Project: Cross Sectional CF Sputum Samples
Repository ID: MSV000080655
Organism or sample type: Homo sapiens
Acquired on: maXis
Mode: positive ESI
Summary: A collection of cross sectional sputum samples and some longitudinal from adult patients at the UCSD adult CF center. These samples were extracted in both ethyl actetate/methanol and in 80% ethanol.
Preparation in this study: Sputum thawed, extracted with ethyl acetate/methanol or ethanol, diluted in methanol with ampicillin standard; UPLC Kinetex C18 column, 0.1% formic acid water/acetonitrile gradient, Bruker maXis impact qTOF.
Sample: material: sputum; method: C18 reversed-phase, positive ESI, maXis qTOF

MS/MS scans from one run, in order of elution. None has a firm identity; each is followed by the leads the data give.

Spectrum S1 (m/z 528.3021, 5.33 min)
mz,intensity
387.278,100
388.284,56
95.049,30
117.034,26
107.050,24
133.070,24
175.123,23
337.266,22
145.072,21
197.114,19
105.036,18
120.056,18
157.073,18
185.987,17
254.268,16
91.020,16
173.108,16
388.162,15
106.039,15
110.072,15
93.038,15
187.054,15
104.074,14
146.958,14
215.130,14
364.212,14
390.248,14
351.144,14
Fragments with one fitting formula: 107.050 C7H7O+. Formula: undetermined. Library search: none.

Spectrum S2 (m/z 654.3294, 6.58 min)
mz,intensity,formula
581.239,100,C29H43O8P2+ (C4H11N lost)
637.302,63,C33H51O8P2+ (NH3 lost)
582.242,32,
638.303,28,
525.176,20,
393.076,15,C14H21NO8P2+•
337.011,7,
526.178,7,
639.309,6,
583.245,6,
239.027,6,
394.081,4,
469.109,3,
637.391,3,
527.171,2,
375.218,2,
189.141,2,
638.377,2,
125.054,2,
147.090,2,
411.095,2,
295.096,2,
581.325,2,
313.101,2,
161.106,2,
325.195,2,
282.118,2,
124.057,2,
Ion formula probably C33H54NO8P2+. This spectrum alone may not be enough to confirm it. Estimated probability 0.55.

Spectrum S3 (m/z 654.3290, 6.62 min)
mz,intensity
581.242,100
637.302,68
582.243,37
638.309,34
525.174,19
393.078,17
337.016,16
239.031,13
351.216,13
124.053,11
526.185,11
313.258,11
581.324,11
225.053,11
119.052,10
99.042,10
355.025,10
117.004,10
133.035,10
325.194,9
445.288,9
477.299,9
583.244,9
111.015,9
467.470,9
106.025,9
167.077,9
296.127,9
Precursor loses NH3 to 637.302. Formula candidates: C31H53NNaO10S+ (92% of fragment height). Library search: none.

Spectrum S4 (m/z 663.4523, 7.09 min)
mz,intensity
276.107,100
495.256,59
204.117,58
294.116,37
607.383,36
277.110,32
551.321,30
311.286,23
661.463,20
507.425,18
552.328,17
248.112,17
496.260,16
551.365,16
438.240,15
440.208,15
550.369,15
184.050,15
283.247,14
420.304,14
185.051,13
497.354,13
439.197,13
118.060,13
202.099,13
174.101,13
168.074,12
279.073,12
Composition C42H64O4P+; not identified further. This scan alone may not settle the call.

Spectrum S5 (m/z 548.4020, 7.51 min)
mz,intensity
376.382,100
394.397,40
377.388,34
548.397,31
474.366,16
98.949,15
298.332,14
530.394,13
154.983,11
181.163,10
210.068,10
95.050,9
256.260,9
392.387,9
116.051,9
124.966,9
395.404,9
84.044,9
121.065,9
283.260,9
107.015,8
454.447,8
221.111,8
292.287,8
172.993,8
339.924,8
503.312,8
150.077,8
Precursor loses H2O to 530.394. Fragments with one fitting formula: 95.050 C6H7O+, 84.044 C4H6NO+. Formula: undetermined. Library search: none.
